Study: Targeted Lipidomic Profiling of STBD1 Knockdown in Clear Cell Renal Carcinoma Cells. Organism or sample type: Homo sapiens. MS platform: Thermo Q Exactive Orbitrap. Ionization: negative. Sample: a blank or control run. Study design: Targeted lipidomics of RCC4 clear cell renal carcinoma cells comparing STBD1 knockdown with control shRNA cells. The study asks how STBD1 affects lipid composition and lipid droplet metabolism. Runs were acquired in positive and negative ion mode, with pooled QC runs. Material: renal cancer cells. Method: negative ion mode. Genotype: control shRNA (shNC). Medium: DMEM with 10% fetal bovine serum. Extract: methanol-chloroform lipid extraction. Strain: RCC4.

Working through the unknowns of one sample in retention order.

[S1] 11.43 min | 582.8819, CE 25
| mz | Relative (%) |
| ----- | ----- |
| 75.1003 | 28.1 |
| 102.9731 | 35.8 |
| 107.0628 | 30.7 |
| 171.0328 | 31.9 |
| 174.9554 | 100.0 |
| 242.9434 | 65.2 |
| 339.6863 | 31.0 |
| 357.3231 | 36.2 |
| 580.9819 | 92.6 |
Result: Likely inorganic or metal-containing ion. (p = 0.65)

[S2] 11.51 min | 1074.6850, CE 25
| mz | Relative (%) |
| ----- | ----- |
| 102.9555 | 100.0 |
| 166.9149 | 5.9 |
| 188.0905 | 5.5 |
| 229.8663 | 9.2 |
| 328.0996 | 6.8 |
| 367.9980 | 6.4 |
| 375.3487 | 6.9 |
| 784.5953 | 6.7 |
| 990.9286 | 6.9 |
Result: Ion formula probably C55H102ClNNaO15-. Another ion of the same compound would help confirm this.

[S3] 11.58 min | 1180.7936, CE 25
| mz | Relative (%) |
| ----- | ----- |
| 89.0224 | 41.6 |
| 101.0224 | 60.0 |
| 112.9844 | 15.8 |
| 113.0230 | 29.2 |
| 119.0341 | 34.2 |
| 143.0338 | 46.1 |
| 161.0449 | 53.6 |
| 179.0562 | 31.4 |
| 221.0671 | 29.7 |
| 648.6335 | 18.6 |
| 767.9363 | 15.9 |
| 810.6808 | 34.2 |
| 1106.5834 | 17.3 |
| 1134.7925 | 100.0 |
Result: Composition C61H114NO20-; not identified further.

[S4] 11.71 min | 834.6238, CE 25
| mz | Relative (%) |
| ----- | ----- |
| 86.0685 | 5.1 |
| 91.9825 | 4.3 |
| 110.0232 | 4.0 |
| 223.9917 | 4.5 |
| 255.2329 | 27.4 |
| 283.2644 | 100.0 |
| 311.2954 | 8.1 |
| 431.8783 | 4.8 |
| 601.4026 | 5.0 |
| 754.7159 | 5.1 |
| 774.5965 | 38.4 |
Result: Likely the lipid PC 36:0 (C44H88NO8P, [M+HCOO]-). (p = 0.83)

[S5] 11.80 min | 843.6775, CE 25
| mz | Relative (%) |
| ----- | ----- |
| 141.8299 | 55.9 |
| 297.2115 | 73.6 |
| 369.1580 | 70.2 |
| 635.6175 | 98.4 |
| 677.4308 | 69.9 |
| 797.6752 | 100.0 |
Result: Ion formula probably C48H92NO10-. What was isolated is the M+1 isotope of that ion.

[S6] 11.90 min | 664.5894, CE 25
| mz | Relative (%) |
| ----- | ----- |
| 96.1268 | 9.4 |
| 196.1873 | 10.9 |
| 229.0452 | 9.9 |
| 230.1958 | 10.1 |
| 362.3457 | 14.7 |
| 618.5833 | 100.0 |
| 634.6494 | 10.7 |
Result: Ion formula probably C41H78NO5-. (p = 0.81)

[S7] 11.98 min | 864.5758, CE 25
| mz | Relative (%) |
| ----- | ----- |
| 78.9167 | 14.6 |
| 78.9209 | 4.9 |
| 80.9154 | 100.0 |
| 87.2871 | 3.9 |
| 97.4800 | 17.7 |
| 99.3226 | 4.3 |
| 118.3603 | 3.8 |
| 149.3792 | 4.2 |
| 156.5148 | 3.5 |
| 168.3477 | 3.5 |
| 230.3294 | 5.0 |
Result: Ion formula probably C48H83NO10P-. Much of the strong signal is not assigned to this ion.

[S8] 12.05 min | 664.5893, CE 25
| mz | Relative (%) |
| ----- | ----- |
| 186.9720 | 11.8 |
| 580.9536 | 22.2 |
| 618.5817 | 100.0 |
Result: Ion formula probably C41H78NO5-. (p = 0.90)

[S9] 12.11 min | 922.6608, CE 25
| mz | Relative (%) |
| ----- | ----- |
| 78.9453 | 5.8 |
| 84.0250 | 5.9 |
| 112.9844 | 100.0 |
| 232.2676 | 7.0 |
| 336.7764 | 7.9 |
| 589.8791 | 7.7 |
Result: Ion formula probably C50H91F3NO10-. Another ion of the same compound would help confirm this.

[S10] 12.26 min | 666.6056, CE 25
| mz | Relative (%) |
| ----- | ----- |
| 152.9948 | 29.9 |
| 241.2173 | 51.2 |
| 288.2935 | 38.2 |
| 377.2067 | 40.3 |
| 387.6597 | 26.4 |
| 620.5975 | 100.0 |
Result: Composition C41H80NO5-; not identified further. A better scan would help confirm this. (p = 0.97)

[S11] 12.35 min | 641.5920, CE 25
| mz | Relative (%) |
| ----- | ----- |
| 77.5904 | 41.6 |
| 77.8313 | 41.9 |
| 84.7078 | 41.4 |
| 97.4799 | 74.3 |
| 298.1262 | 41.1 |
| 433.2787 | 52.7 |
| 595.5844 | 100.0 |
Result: Composition C39H78NO5-; not identified further. What was isolated is the M+1 isotope of that ion.

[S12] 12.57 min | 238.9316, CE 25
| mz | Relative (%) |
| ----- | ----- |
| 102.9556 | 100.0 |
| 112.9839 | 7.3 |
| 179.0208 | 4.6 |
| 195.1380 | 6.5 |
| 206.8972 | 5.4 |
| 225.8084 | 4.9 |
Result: Probably not a sample metabolite as such: salt cluster ion, C3H3O6ClNa3-. A better scan would help confirm this. (p = 0.92)

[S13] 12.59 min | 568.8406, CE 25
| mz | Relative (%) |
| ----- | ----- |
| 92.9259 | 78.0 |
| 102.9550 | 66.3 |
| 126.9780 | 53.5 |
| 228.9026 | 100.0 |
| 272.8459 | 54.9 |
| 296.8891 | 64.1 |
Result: Likely inorganic or metal-containing ion. (p = 0.80)

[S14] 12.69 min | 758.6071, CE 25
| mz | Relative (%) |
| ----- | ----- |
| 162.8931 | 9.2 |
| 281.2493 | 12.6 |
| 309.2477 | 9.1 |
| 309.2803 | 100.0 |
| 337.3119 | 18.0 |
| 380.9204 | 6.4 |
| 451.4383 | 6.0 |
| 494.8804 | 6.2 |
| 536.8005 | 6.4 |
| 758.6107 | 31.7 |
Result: Likely the lipid PE O-38:1 (C43H86NO7P, [M-H]-). (p = 0.75)

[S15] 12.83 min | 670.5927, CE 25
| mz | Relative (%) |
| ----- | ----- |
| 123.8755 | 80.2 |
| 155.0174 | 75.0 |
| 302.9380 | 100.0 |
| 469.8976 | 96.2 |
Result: Likely inorganic or metal-containing ion. (p = 0.65)
